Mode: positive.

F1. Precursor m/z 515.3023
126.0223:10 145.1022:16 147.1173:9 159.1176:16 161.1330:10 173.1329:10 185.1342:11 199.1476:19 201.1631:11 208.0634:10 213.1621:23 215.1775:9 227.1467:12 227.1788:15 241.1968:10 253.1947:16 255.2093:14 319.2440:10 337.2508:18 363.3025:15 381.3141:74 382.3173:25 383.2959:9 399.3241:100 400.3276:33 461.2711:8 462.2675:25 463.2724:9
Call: Ion formula C27H47O7S+; adduct and structure open. Likely class: Steroids and steroid derivatives. Confidence 1.00. tR 4.8 min.

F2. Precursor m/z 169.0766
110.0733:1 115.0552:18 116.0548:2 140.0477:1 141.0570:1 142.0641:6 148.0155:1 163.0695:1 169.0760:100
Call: Likely formula C11H8N2 ([M+H]+, ion C11H9N2+). Confidence 0.86. tR 3.6 min.
Ranked candidates for C11H8N2 [M+H]+: Norharman, c1ccc2c(c1)[nH]c1cnccc12: 6%; Carboline, c1ccc2c(c1)[nH]c1ncccc12: 5%; something else: 89%

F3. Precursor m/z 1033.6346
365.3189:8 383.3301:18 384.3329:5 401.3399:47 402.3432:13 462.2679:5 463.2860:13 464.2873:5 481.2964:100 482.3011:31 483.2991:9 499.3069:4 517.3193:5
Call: Tentative composition C54H97O14S2+. Likely class: Steroids and steroid derivatives. Confidence 0.83. tR 5.3 min.

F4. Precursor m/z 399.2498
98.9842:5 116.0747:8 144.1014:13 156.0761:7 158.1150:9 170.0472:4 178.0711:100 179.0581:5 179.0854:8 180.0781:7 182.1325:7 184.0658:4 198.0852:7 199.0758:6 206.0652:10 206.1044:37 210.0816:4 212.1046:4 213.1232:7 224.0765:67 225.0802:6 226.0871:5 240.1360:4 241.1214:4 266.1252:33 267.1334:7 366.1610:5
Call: Tentative composition C18H40O7P+. A better scan would help confirm this. Some main peaks are unassigned, so the spectrum may be mixed. tR 3.0 min.

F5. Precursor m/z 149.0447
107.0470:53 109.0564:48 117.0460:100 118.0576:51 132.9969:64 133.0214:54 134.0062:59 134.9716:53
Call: Tentative composition C5H9O5+. A better scan would help confirm this. Some main peaks are unassigned, so the spectrum may be mixed. tR 3.2 min.

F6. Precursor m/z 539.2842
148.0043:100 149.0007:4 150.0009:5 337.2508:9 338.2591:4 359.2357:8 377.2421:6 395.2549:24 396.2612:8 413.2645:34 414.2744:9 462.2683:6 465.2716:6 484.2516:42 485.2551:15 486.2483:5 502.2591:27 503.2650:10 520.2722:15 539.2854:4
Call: Likely Taurocholic acid, CC(CCC(=O)NCCS(=O)(=O)O)C1CCC2C3C(O)CC4CC(O)CCC4(C)C3CC(O)C12C or a close isomer (C26H45NO7S, [M+Na]+). Likely class: Steroids and steroid derivatives. What was isolated is the M+1 isotope of that ion. Confidence 0.79. tR 4.2 min.

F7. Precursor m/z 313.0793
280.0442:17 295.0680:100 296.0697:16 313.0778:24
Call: Likely 5-Hydroxyflunixin, Cc1c(Nc2ncc(O)cc2C(=O)O)cccc1C(F)(F)F (C14H11F3N2O3, [M+H]+). Likely class: Benzene and substituted derivatives. Confidence 0.90. tR 4.5 min.
Ranked candidates for C14H11F3N2O3 [M+H]+: 5-Hydroxyflunixin, Cc1c(Nc2ncc(O)cc2C(=O)O)cccc1C(F)(F)F: 90%; something else: 10%

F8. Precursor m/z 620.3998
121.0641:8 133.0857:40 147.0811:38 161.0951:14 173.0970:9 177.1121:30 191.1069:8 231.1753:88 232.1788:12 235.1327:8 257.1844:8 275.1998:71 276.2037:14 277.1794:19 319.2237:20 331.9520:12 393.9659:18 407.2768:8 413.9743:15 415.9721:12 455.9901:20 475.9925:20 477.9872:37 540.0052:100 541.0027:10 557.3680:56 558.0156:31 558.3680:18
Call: Tentative composition C38H54NO6+. The call may need more than this one scan. Confidence 0.50. tR 5.3 min.

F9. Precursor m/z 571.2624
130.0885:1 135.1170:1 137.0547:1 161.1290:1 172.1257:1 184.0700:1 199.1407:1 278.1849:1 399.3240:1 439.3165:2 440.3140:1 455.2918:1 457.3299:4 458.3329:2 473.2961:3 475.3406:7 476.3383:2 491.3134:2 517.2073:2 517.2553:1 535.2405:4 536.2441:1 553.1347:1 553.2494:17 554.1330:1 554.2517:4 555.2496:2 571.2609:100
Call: Precursor loses H2O to 553.2494, 2 H2O to 535.2405. Small ions: 135.1170 C10H15+. tR 4.8 min.

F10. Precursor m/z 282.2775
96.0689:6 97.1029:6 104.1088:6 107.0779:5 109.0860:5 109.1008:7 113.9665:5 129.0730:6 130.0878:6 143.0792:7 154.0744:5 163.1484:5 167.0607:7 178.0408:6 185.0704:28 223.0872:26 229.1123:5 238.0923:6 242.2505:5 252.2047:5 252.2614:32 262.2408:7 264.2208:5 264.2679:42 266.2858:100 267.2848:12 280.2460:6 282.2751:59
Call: Precursor loses H2O to 264.2679. tR 5.5 min.

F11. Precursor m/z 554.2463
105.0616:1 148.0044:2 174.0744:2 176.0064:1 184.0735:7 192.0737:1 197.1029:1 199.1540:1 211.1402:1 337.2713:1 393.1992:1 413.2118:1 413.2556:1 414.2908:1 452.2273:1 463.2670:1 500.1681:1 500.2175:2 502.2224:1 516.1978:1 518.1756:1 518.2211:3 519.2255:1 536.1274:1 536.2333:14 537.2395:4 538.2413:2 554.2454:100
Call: Candidate ion formulas, none certain: C27H37N3NaO8+ (score 0.45, explains 73%). Precursor loses H2O to 536.2333, 3 H2O to 500.2175. tR 4.2 min.

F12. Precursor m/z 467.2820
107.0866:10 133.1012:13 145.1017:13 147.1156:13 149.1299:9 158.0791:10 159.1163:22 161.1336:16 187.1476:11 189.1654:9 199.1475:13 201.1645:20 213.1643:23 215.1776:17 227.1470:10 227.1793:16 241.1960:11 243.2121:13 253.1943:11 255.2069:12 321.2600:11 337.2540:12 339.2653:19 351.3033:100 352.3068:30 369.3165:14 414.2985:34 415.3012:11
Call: Ion formula C26H43O5S+; adduct and structure open. A better scan would help confirm this. Confidence 0.95. tR 5.1 min.

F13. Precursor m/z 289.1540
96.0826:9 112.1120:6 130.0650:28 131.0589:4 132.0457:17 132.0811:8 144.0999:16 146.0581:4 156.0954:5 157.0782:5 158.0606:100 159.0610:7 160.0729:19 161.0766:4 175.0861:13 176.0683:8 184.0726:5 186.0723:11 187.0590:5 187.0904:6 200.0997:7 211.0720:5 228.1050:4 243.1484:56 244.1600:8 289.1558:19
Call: Likely formula C16H20N2O3 ([M+H]+, ion C16H21N2O3+). Likely class: Carboxylic acids and derivatives. A better scan would help confirm this. Confidence 0.92. tR 3.1 min.
Ranked candidates for C16H20N2O3 [M+H]+: CC(C)CC1NC(C(=O)O)CC12C(=O)Nc1ccccc12 (in silico): 16%; something else: 84%

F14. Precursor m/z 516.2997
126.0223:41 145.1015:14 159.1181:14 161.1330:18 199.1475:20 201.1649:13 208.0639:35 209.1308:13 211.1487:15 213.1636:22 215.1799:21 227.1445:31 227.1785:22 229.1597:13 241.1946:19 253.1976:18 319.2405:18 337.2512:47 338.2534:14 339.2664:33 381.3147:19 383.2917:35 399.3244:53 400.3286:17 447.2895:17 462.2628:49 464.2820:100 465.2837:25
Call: Ion formula C26H46NO7S+; adduct and structure open. Likely class: Steroids and steroid derivatives. Confidence 0.98. tR 4.7 min.

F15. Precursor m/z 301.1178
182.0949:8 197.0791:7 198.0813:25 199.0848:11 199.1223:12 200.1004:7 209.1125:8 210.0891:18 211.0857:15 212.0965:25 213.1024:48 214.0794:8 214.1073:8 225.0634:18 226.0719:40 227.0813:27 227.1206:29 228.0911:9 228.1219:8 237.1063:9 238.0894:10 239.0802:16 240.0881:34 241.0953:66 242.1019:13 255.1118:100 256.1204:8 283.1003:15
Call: Likely formula C16H16N2O4 ([M+H]+, ion C16H17N2O4+). Confidence 0.86. tR 4.2 min.

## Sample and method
Source given for the study: animalia
Acquired on: maXis
Preparation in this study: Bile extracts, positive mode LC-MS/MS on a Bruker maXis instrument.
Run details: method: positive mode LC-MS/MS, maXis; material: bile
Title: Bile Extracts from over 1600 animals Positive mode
